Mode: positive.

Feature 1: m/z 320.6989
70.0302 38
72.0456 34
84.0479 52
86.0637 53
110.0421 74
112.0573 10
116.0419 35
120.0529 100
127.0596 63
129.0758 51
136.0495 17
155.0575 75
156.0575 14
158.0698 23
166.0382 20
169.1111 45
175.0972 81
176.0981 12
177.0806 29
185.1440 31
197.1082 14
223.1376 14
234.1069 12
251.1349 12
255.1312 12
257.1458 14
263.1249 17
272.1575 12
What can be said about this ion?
No formula scored well. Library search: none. It comes off at 2.5 min.

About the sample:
Organism listed for the study: Skin microbe isolates
Mass spectrometer: impact HD
Preparation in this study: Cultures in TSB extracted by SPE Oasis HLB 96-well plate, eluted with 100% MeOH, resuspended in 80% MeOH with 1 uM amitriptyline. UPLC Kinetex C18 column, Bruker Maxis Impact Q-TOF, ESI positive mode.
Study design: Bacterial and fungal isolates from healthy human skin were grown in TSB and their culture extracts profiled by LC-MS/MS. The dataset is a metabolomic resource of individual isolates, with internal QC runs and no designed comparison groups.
Extract: SPE HLB, 100% MeOH elution
Medium: TSB
Setting: human skin isolate
Material: culture extract of skin isolate
Project: Human Skin Microbiome Isolates
Tags: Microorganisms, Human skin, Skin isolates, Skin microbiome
